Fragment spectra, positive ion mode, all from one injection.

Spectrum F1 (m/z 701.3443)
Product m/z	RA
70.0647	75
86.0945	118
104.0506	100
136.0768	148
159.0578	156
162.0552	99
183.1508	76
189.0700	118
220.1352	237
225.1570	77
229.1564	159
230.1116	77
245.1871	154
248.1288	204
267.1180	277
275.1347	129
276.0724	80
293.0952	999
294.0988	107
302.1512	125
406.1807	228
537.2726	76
Fragments with one fitting formula: 70.0647 C4H8N+. Eluted at 4.0 min.

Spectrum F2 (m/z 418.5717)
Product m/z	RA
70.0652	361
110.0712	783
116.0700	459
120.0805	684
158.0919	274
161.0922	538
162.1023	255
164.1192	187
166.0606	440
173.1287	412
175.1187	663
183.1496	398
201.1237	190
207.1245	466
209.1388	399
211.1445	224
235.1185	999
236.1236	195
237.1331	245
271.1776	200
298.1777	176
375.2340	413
Fragments with one fitting formula: 173.1287 C8H17N2O2+, 162.1023 C9H12N3+, 161.0922 C6H13N2O3+, 158.0919 C6H12N3O2+, 120.0805 C8H10N+, 116.0700 C5H10NO2+, 110.0712 C5H8N3+, 70.0652 C4H8N+. Possible markers: 120.0805 (phenylalanine immonium), 110.0712 (histidine immonium), 70.0652 (proline immonium). Eluted at 4.0 min.

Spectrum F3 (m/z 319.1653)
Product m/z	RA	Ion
79.0545	25
96.0809	190	C6H10N+
103.0540	29
106.0656	143	C7H8N+
120.0820	23
124.0756	999	C7H10NO+
125.0789	95
146.0961	103	C10H12N+
150.0901	69
152.0711	84	C8H10NO2+
178.0862	22
180.1030	29
192.1017	33
195.0853	31
196.0977	59	C10H14NO3+
202.0844	20
241.0963	22
276.2010	24
289.1520	59
290.1577	31
301.1596	36
304.1902	45
Ion formula probably C17H23N2O4+. Eluted at 4.0 min.

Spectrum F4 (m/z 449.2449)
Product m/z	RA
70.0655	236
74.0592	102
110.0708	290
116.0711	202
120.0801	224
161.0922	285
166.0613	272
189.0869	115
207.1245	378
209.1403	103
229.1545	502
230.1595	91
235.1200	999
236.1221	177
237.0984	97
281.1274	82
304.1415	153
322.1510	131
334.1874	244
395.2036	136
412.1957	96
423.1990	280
Probably not a sample metabolite as such: magnesium adduct ion, MgC17H37N4O8+. Eluted at 4.1 min.

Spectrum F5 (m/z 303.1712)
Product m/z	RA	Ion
79.0543	61	C6H7+
110.0965	54	C7H12N+
120.0814	141	C8H10N+
121.0890	126	C8H11N+•
122.0602	61	C7H8NO+
124.0752	207	C7H10NO+
136.1111	89	C9H14N+
138.0908	208	C8H12NO+
157.1007	56	C12H13+
162.0927	56
164.0722	62
180.1015	999	C10H14NO2+
181.1073	98
201.0646	67
243.1167	70
288.1938	145
301.1555	64
Ion formula probably C17H23N2O3+. Eluted at 4.1 min.

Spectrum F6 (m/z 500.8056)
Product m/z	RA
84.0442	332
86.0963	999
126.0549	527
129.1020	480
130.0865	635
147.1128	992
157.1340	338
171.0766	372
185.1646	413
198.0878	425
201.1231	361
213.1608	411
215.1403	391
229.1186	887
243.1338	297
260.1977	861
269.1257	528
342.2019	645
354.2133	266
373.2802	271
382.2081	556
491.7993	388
Fragments with one fitting formula: 171.0766 C7H11N2O3+, 157.1340 C8H17N2O+, 147.1128 C6H15N2O2+, 130.0865 C6H12NO2+, 129.1020 C6H13N2O+, 126.0549 C6H8NO2+, 86.0963 C5H12N+, 84.0442 C4H6NO+. Possible markers: 86.0963 (leucine or isoleucine immonium), 84.0442 (glutamate or glutamine fragment). Eluted at 4.2 min.

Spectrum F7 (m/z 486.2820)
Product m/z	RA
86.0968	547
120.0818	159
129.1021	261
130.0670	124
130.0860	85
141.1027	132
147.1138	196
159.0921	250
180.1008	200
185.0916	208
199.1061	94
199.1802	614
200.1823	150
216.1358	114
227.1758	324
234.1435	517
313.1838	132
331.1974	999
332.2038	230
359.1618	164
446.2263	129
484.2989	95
Fragments with one fitting formula: 159.0921 C10H11N2+, 141.1027 C7H13N2O+, 130.0860 C6H12NO2+, 129.1021 C6H13N2O+, 86.0968 C5H12N+. Possible markers: 159.0921 (tryptophan immonium), 86.0968 (leucine or isoleucine immonium). Eluted at 4.2 min.

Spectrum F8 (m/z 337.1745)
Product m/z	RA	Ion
81.0718	46
119.0817	38
124.0749	137	C7H10NO+
136.0754	293	C8H10NO+
137.0806	57
150.0525	39
164.0706	999	C9H10NO2+
165.0727	112
182.0801	134
Ion formula probably C17H25N2O5+. Eluted at 4.2 min.

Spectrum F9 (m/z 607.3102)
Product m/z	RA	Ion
86.0972	70	C5H12N+
101.0707	88	C4H9N2O+
116.0721	87
129.1019	133	C6H13N2O+
155.0838	53
173.0928	103	C7H13N2O3+
180.1030	89
213.1620	59
243.1363	56
244.1572	57
311.1797	82	C24H23+
343.1652	999	C19H23N2O4+
344.1699	313
382.2509	63
465.2271	67	C28H33O6+
466.2302	56
467.2265	58
469.1539	125
485.1505	54
503.1567	64
589.2974	74
607.3165	317	C33H43N4O7+ (precursor)
Ion formula probably C33H43N4O7+. This scan alone may not settle the call. Eluted at 4.3 min.

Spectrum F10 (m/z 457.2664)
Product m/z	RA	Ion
70.0651	194	C4H8N+
110.0719	256	C5H8N3+
116.0701	284	C5H10NO2+
120.0811	196	C8H10N+
146.1161	89
161.0923	374	C6H13N2O3+
166.0632	271	C9H10O3+•
189.0907	94	C12H13O2+
207.1238	282	C10H15N4O+
209.1412	98
235.1205	999	C13H17NO3+•
236.1236	139
237.0946	204
243.1711	496	C12H23N2O3+
252.1478	105	C13H20N2O3+•
304.1427	104
321.1765	99	C12H25N4O6+
333.1647	88	C14H25N2O7+
334.1863	268	C15H28NO7+
366.1993	86
395.2026	108
423.1998	475
Ion formula probably C21H37N4O7+. This scan alone may not settle the call. Eluted at 4.3 min.

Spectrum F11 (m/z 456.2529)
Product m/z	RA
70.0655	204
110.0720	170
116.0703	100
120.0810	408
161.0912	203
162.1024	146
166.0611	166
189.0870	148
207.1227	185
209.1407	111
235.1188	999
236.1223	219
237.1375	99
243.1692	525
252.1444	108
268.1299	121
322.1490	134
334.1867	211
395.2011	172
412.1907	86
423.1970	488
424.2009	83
Fragments with one fitting formula: 162.1024 C9H12N3+, 120.0810 C8H10N+, 116.0703 C5H10NO2+, 70.0655 C4H8N+. Possible markers: 120.0810 (phenylalanine immonium), 70.0655 (proline immonium). Eluted at 4.3 min.

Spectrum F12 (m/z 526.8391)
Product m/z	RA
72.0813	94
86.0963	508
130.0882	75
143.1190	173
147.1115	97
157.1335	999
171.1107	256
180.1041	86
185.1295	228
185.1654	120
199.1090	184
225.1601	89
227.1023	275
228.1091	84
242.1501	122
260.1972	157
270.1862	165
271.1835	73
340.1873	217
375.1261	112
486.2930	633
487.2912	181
Fragments with one fitting formula: 157.1335 C8H17N2O+, 86.0963 C5H12N+, 72.0813 C4H10N+. Possible markers: 86.0963 (leucine or isoleucine immonium). Eluted at 4.4 min.

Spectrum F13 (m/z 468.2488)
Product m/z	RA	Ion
83.0848	51	C6H11+
126.0901	50
156.0761	51	C6H10N3O2+
166.0854	152	C9H12NO2+
180.1055	110
229.0784	56
247.0846	61
272.1522	50
285.1041	67
285.1570	102	C14H23NO5+•
303.1711	64	C17H23N2O3+
343.1658	146	C19H23N2O4+
344.1744	571	C19H24N2O4+•
345.1798	999	C19H25N2O4+
346.1820	205
457.1596	50
Ion formula probably C26H34N3O5+. Eluted at 4.4 min.

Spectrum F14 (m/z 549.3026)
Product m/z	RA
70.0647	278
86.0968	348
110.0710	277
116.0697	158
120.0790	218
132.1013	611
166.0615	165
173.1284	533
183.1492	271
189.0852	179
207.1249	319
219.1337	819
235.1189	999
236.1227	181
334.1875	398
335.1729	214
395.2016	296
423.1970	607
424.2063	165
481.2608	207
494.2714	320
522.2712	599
Fragments with one fitting formula: 173.1284 C8H17N2O2+, 110.0710 C5H8N3+, 86.0968 C5H12N+, 70.0647 C4H8N+. Possible markers: 110.0710 (histidine immonium), 86.0968 (leucine or isoleucine immonium), 70.0647 (proline immonium). Eluted at 4.4 min.

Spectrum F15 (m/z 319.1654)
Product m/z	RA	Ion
106.0647	79	C7H8N+
120.0816	22
124.0774	67
132.0815	53	C9H10N+
134.0603	98	C8H8NO+
135.0665	88
136.0765	30
138.0918	44	C8H12NO+
148.0758	999	C9H10NO+
149.0804	124
150.0878	26
164.0719	20
166.0861	567	C9H12NO2+
167.0885	93
176.0720	161
177.0769	39
178.0804	37
194.0814	481	C10H12NO3+
195.0851	55
211.0666	21
Likely formula C17H22N2O4 ([M+H]+, ion C17H23N2O4+). Eluted at 4.4 min.

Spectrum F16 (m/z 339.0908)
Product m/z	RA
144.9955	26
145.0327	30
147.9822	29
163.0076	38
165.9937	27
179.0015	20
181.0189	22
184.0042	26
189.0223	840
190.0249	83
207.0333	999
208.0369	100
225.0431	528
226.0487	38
Likely siloxane background ion. Eluted at 4.5 min.

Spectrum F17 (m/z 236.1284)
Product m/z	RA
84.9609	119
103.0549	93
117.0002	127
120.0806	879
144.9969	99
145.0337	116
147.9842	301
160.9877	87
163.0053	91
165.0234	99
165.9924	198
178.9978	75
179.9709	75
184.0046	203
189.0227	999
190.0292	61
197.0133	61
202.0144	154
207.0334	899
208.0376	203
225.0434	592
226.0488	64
Probably not a sample metabolite as such: calcium adduct ion, CaC8H21N4Na+. Eluted at 4.5 min.

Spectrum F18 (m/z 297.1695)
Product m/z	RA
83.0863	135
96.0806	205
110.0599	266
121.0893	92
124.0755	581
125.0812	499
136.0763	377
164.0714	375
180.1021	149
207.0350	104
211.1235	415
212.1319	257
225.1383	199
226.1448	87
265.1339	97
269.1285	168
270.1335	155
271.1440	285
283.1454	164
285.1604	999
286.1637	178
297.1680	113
Fragments with one fitting formula: 136.0763 C8H10NO+, 124.0755 C7H10NO+, 110.0599 C6H8NO+, 96.0806 C6H10N+. Possible markers: 136.0763 (tyrosine immonium). Eluted at 4.6 min.

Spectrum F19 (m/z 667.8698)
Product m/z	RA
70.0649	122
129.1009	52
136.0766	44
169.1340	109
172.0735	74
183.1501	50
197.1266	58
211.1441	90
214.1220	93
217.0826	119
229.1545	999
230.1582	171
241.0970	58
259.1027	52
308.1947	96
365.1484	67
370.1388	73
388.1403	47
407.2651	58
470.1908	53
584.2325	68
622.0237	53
Fragments with one fitting formula: 169.1340 C9H17N2O+, 70.0649 C4H8N+. Eluted at 4.6 min.

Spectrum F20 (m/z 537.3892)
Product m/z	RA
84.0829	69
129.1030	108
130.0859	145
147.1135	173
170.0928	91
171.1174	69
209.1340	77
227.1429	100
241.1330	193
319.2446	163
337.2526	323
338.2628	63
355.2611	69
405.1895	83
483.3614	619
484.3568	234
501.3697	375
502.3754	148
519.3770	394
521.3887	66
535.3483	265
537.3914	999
Likely formula C30H52N2O6 ([M+H]+, ion C30H53N2O6+). Eluted at 4.8 min.

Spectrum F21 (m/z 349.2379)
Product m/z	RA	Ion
107.0861	135	C8H11+
145.1007	211	C11H13+
147.1160	136	C11H15+
149.1320	164	C11H17+
157.1010	188	C12H13+
159.1172	265	C12H15+
161.0962	587	C11H13O+
163.1097	143
173.0963	194	C12H13O+
175.1104	280
187.1126	170	C13H15O+
189.1272	141	C13H17O+
211.1474	138
253.1952	999	C19H25+ loss of C2H8O4
254.1978	166
271.2070	668
272.2078	241
283.2039	155
295.2061	317	C21H27O+ loss of 3 H2O
313.2152	213	C21H29O2+ loss of 2 H2O
331.2262	790	C21H31O3+ loss of H2O
332.2311	158
Tentatively Alfadolone, CC12CC(=O)C3C(CCC4CC(O)CCC43C)C1CCC2C(=O)CO (C21H32O4, [M+H]+). Likely class: Steroids and steroid derivatives. Eluted at 4.8 min.
Structure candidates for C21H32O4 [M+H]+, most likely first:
51% Alfadolone, CC12CC(=O)C3C(CCC4CC(O)CCC43C)C1CCC2C(=O)CO
19% CC(=O)C1(O)CCC2C3CCC4CC(O)CCC4(C)C3C(=O)CC21C
5% CC12CCC3C(CCC4=CC(=O)CC(O)C43C)C1CCC2C(O)CO
3% CC(=O)C1CCC2C3CCC4CC(O)C(O)CC4(C)C3C(=O)CC12C
22% something else

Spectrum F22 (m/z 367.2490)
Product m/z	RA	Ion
131.0884	145
147.0814	169	C10H11O+
147.1153	140
157.1004	153	C12H13+
159.1165	197	C12H15+
161.0964	391	C11H13O+
163.1123	157	C11H15O+
171.1174	225	C13H15+
173.0947	164
175.1112	400	C12H15O+
185.0952	214	C13H13O+
187.1115	240	C13H15O+
189.1284	153	C13H17O+
197.1364	137
231.1386	172
253.1604	155
253.1957	999	C19H25+
254.1976	203
271.2065	715	C19H27O+ loss of C2H8O4
295.2061	274	C21H27O+ loss of H8O4
313.2177	217
331.2267	552	C21H31O3+ loss of 2 H2O
Tentatively Cortolone, CC12CCC(O)CC1CCC1C2C(=O)CC2(C)C1CCC2(O)C(O)CO (C21H34O5, [M+H]+). Likely class: Steroids and steroid derivatives. Eluted at 4.8 min.
Structure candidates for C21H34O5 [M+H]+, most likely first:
54% Cortolone, CC12CCC(O)CC1CCC1C2C(=O)CC2(C)C1CCC2(O)C(O)CO
46% something else

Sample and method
Species: Acinonyx jubatus
Acquired on: maXis
Time: DAY 5
Method: C18 positive ESI maXis
Treatment: diet change to new meat diet
Material: feces
Health: healthy
Title: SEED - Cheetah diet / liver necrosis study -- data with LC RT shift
